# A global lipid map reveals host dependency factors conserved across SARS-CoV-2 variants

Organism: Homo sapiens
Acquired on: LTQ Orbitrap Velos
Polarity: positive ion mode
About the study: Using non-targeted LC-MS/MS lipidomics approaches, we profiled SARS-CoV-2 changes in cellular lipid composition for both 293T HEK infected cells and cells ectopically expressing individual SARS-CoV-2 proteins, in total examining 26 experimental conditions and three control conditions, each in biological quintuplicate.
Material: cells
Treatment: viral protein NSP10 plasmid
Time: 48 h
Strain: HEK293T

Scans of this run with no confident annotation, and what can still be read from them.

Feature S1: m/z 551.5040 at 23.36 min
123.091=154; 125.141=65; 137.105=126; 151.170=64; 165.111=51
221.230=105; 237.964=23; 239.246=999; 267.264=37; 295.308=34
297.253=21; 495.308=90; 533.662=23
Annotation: Ion formula C35H67O4+; adduct and structure open. This scan alone may not settle the call. Some main peaks are unassigned, so the spectrum may be mixed.

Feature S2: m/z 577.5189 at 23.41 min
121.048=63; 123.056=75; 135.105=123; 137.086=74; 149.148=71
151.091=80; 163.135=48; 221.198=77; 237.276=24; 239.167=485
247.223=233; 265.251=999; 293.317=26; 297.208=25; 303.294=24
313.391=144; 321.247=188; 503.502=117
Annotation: Best ion formula, uncertain: C37H69O4+. This scan alone may not settle the call. Some main peaks are unassigned, so the spectrum may be mixed.

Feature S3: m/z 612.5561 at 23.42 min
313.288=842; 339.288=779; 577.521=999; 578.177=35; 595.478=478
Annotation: C37H74NO5+; most likely C37H70O5 as [M+NH4]+. No structure assigned.

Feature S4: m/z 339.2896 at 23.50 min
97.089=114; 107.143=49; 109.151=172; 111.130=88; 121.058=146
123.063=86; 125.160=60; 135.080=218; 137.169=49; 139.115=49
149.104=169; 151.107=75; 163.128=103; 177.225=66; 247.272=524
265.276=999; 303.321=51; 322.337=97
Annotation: Ion formula C21H39O3+; adduct and structure open. This scan alone may not settle the call. Some main peaks are unassigned, so the spectrum may be mixed.

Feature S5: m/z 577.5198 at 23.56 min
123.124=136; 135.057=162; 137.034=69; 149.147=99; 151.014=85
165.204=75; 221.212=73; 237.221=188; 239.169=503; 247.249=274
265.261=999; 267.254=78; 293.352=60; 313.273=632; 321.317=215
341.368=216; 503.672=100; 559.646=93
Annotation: Best ion formula, uncertain: C37H69O4+. Some main peaks are unassigned, so the spectrum may be mixed.

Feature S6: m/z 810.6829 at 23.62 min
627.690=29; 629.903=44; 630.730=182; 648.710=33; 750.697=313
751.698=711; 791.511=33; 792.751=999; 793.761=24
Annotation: Best ion formula, uncertain: C48H92NO8+. This scan alone may not settle the call. Some main peaks are unassigned, so the spectrum may be mixed.

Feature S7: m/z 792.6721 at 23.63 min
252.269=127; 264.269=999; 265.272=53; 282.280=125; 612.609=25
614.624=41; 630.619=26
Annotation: Probably HexCer 42:2;O2, C48H91NO8, as [M+H-H2O]+. (p = 0.82).
Peak assignments: 252.269: C17H34N+; 264.269: C18H34N+; 282.280: C18H36NO+; 614.624: C42H80NO+

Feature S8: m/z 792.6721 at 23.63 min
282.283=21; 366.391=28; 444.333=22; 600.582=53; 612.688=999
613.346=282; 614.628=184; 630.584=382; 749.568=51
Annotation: Best ion formula, uncertain: C48H90NO7+. Some main peaks are unassigned, so the spectrum may be mixed.

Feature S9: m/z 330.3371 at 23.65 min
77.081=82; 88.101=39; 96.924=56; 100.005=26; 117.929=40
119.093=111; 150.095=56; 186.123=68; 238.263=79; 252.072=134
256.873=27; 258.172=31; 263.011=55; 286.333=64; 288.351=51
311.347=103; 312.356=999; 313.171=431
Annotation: Best ion formula, uncertain: C20H44NO2+. Some main peaks are unassigned, so the spectrum may be mixed.

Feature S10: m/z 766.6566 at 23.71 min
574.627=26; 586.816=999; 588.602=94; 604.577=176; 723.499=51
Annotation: Ion formula C46H88NO7+; adduct and structure open. This scan alone may not settle the call. Some main peaks are unassigned, so the spectrum may be mixed.

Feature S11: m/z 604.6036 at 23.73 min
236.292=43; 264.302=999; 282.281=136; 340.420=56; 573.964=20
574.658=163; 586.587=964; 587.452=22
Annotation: Ion formula C40H78NO2+; adduct and structure open. This scan alone may not settle the call. Some main peaks are unassigned, so the spectrum may be mixed.

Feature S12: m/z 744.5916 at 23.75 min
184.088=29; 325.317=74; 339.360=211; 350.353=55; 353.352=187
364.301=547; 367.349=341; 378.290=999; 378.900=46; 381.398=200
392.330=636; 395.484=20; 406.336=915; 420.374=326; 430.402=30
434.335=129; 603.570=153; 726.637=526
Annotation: Best ion formula, uncertain: C42H83NO7P+.
Peak assignments: 364.301: C26H38N+; 603.570: C40H75O3+

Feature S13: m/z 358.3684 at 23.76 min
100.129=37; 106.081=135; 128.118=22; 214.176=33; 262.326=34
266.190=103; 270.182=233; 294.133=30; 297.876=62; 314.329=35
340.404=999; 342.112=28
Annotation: Best ion formula, uncertain: C22H48NO2+. Some main peaks are unassigned, so the spectrum may be mixed.

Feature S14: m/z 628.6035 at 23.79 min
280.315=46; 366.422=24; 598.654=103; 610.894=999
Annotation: Ion formula C42H78NO2+; adduct and structure open. This scan alone may not settle the call. Some main peaks are unassigned, so the spectrum may be mixed.

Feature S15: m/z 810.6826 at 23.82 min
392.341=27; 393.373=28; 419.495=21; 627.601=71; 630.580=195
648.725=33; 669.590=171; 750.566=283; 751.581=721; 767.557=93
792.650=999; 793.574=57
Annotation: Tentatively the lipid HexCer 42:1;O3 (C48H93NO9, [M+H-H2O]+). (p = 0.55).
Peak assignments: 792.650: C48H88O8+•

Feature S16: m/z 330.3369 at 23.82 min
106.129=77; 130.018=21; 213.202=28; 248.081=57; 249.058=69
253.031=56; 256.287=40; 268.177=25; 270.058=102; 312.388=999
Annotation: Best ion formula, uncertain: C20H44NO2+. Some main peaks are unassigned, so the spectrum may be mixed.

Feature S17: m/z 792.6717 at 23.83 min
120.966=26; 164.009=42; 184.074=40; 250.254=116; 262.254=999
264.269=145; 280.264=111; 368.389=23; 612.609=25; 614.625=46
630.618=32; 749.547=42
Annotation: Tentatively the lipid HexCer 42:2;O2 (C48H91NO8, [M+H-H2O]+). (p = 0.61).
Peak assignments: 250.254: C17H32N+; 262.254: C18H32N+; 264.269: C18H34N+; 280.264: C18H34NO+; 614.625: C42H80NO+

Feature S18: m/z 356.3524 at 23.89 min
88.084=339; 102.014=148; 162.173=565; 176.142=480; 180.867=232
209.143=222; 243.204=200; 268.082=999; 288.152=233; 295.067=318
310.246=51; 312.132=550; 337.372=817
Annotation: Ion formula C22H46NO2+; adduct and structure open. Some main peaks are unassigned, so the spectrum may be mixed.

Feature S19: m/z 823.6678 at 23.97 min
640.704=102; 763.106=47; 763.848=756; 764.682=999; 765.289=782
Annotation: Ion formula C46H93N2NaO6P+; adduct and structure open. This scan alone may not settle the call. Some main peaks are unassigned, so the spectrum may be mixed.

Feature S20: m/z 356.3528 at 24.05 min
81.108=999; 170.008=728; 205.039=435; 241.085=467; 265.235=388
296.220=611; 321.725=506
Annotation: Best ion formula, uncertain: C22H46NO2+. Some main peaks are unassigned, so the spectrum may be mixed.

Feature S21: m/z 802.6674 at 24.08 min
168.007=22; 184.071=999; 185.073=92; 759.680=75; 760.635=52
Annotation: Best ion formula, uncertain: C46H93NO7P+.

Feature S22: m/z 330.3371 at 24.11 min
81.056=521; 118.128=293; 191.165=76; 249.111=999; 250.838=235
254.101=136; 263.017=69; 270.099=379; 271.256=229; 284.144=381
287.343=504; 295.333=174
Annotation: Ion formula C20H44NO2+; adduct and structure open. Some main peaks are unassigned, so the spectrum may be mixed.

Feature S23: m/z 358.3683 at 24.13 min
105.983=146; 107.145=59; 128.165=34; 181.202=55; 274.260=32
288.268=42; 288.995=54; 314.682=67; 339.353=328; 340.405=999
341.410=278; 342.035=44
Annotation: Ion formula C22H48NO2+; adduct and structure open. This scan alone may not settle the call. Some main peaks are unassigned, so the spectrum may be mixed.

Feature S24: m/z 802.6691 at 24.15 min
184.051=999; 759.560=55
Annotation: Best ion formula, uncertain: C46H93NO7P+. This scan alone may not settle the call. (p = 0.83).
Peak assignments: 184.051: C12H8O2+•

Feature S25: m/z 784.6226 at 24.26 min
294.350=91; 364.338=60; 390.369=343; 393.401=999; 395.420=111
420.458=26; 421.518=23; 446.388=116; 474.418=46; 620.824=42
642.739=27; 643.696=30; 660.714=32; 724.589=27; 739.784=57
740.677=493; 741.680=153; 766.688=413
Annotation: Best ion formula, uncertain: C45H87NO7P+. Some main peaks are unassigned, so the spectrum may be mixed.
